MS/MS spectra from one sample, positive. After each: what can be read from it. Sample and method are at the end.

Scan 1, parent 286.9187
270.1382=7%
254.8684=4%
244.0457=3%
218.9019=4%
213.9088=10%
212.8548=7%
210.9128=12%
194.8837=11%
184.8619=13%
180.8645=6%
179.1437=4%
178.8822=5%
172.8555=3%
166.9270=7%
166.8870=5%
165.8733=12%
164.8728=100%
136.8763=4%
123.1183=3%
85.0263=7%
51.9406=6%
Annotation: Reads as inorganic or metal-containing ion.

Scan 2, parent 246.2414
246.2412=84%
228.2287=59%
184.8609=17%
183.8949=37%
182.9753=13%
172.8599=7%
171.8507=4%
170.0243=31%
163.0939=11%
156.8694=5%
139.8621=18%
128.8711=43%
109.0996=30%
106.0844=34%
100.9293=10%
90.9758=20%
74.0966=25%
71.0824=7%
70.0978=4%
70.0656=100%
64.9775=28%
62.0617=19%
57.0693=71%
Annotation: By mass alone: 74.0966 C4H12N+, 57.0693 C4H9+.

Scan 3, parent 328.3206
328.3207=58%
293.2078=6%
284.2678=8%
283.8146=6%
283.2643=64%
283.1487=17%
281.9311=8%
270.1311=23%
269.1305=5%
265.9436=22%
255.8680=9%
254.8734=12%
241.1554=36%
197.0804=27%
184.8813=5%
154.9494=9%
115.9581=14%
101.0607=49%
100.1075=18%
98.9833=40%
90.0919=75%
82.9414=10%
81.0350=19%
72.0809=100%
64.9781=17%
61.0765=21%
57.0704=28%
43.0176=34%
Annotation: Likely formula C20H41NO2 ([M+H]+, ion C20H42NO2+).

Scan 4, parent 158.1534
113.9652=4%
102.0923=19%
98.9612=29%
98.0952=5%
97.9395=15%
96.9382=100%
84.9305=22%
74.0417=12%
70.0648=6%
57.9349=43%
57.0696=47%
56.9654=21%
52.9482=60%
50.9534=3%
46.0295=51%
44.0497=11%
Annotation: By mass alone: 70.0648 C4H8N+, 57.0696 C4H9+, 44.0497 C2H6N+.

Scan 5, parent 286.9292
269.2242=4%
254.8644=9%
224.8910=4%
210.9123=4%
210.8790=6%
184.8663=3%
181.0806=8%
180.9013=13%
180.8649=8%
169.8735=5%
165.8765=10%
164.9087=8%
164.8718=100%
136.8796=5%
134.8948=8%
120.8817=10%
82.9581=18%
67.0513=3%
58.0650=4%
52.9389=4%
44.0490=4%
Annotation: Ion formula probably C4H10BrNaO6P+.
Peaks:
- 224.8910 C2H4BrNaO4P+ loss of C2H6O2
- 180.8649 BrNaO3P+ loss of C4H10O3

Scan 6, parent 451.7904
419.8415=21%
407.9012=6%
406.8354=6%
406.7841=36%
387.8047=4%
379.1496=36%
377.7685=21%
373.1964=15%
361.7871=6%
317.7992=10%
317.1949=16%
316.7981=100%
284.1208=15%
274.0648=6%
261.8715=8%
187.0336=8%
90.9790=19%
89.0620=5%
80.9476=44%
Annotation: Reads as inorganic or metal-containing ion.

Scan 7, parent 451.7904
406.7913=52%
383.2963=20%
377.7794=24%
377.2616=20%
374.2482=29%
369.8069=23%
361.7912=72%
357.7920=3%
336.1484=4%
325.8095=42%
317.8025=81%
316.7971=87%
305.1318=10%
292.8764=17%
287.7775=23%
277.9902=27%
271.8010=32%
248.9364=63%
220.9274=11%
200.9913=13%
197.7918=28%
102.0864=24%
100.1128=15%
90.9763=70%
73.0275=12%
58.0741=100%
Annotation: Reads as inorganic or metal-containing ion.

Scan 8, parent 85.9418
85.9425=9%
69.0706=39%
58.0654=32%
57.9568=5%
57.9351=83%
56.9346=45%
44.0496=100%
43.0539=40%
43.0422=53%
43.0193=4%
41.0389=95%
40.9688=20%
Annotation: Unknown.

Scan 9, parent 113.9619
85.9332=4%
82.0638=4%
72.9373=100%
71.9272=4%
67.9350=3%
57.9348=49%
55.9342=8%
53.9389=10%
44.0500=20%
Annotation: Reads as inorganic or metal-containing ion.

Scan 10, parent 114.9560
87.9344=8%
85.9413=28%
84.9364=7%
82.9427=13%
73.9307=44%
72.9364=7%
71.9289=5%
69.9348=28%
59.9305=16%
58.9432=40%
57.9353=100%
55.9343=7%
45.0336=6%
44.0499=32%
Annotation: Reads as inorganic or metal-containing ion.

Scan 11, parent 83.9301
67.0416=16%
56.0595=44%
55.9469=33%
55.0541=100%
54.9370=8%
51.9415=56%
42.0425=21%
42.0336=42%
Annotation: Unassigned.

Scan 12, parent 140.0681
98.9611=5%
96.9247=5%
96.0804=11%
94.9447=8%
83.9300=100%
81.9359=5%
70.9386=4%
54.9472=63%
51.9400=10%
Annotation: Reads as inorganic or metal-containing ion.

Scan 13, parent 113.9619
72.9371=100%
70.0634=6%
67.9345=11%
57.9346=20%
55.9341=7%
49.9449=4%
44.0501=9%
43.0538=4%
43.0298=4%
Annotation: Reads as inorganic or metal-containing ion.

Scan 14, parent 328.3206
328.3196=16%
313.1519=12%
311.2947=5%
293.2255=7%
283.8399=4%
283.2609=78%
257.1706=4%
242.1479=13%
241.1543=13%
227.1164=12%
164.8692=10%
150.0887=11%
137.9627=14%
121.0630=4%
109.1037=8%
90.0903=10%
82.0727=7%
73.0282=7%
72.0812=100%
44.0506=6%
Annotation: Composition C20H42NO2+; not identified further.

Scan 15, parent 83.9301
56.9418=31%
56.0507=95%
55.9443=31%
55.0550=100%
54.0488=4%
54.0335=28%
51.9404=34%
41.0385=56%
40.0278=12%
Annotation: Not annotated.

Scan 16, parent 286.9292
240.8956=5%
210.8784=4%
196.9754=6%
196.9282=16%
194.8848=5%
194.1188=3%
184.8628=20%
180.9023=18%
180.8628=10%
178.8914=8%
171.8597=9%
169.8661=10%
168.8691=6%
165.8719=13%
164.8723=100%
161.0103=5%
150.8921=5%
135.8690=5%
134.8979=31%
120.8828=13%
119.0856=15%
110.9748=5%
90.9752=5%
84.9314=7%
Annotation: Reads as inorganic or metal-containing ion.

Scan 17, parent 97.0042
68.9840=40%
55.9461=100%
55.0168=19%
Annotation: Reads as inorganic or metal-containing ion.

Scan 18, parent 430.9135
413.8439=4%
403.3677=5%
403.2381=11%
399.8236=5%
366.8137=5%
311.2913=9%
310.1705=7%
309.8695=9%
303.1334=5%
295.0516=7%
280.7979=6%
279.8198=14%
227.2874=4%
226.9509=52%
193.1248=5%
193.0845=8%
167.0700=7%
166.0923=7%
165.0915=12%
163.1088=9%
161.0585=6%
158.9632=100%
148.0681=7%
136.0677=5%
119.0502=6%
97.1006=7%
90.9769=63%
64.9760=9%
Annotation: By mass alone: 167.0700 C9H11O3+, 97.1006 C7H13+.

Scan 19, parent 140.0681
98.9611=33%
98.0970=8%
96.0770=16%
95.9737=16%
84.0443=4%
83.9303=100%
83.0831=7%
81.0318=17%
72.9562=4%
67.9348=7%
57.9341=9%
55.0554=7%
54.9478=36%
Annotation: Reads as inorganic or metal-containing ion.

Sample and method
Organism or sample type: Homo sapiens
MS platform: 6545 Q-TOF LC/MS
Data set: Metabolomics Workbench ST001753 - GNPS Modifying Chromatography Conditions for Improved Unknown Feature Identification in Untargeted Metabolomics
